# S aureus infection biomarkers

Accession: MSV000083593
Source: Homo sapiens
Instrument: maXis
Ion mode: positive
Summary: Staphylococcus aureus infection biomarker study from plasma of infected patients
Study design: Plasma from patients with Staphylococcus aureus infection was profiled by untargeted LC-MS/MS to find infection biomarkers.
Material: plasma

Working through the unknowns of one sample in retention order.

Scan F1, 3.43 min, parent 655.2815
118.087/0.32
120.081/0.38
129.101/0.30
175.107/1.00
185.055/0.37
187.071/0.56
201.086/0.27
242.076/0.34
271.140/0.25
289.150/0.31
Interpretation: By mass alone: 118.087 C5H12NO2+.

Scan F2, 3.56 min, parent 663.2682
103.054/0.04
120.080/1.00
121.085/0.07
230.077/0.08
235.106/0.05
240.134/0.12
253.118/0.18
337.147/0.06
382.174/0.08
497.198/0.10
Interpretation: Unknown.

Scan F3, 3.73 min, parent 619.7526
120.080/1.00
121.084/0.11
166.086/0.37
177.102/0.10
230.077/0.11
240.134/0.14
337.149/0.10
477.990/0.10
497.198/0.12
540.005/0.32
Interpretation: Likely inorganic or metal-containing ion. A better scan would help confirm this.

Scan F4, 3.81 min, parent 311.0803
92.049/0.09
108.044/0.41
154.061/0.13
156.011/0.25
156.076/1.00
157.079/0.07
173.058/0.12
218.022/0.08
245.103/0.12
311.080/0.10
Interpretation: Likely Sulfadimethoxine, COc1cc(NS(=O)(=O)c2ccc(N)cc2)nc(OC)n1 (C12H14N4O4S, [M+H]+). Likely class: Benzene and substituted derivatives.
Fragment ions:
92.049 C6H6N+ (*c1ccc(N)cc1)
108.044 C6H6NO+
154.061 C6H8N3O2+ (*Nc1cc(OC)nc(OC)n1)
156.011 C6H6NO2S+ (*S(=O)(=O)c1ccc(N)cc1)
156.076 C6H10N3O2+ (*Nc1cc(OC)nc(OC)n1)
218.022 C6H8N3O4S+ (*S(=O)(=O)Nc1cc(OC)nc(OC)n1)
245.103 C12H13N4O2+ (loss of H2O2S)
311.080 precursor
Ranked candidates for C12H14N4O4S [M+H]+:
0.78 Sulfadimethoxine, COc1cc(NS(=O)(=O)c2ccc(N)cc2)nc(OC)n1
0.09 sulphamoprine, COc1cc(OC)nc(NS(=O)(=O)c2ccc(N)cc2)n1
0.05 Sulfadoxine, COc1ncnc(NS(=O)(=O)c2ccc(N)cc2)c1OC
0.08 other

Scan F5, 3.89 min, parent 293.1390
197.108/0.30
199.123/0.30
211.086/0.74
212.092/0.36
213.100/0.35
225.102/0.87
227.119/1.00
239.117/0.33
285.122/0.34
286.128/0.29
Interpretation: Reads as calcium adduct ion (CaC10H25N2O5+).

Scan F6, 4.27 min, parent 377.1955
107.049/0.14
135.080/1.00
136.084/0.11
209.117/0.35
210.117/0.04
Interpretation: Likely Bisphenol A bis(2,3-dihydroxypropyl) ether, CC(C)(c1ccc(OCC(O)CO)cc1)c1ccc(OCC(O)CO)cc1 (C21H28O6, [M+H]+). Likely class: Benzene and substituted derivatives.
Fragment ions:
107.049 C7H7O+
135.080 C9H11O+
209.117 C12H17O3+ (*C(C)(C)c1ccc(OCC(O)CO)cc1)
Ranked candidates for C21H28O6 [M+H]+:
0.85 Bisphenol A bis(2,3-dihydroxypropyl) ether, CC(C)(c1ccc(OCC(O)CO)cc1)c1ccc(OCC(O)CO)cc1
0.15 other

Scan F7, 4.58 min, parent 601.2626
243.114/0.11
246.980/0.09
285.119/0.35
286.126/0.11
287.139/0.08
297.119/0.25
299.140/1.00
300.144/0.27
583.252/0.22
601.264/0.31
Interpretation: Ion C33H37N4O7+, likely [M+H]+ of C33H36N4O7; structure open.
Fragment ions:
285.119 C11H17N4O5+
287.139 C16H19N2O3+
297.119 C12H17N4O5+
583.252 C33H35N4O6+ (loss of H2O)
601.264 precursor
Ranked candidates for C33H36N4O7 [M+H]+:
0.06 C=CC1=C(C)C(=Cc2[nH]c(Cc3[nH]c(C=C4NC(=O)C(C)=C4C=C)c(C)c3CCC(=O)O)c(CCC(=O)O)c2C)[NH+]([O-])C1=O
0.04 C=CC1=C(C)C(=Cc2[nH]c(Cc3[nH]c(C=C4NC(=O)C(C)=C4C=C)c(CO)c3CCC(=O)O)c(CCC(=O)O)c2C)NC1=O (in silico)
0.90 other

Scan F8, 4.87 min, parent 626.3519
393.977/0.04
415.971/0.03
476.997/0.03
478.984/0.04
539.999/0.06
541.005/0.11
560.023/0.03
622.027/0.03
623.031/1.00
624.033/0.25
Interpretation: Best ion formula, uncertain: C32H52NO11+. A better scan would help confirm this. Some main peaks are unassigned, so the spectrum may be mixed.
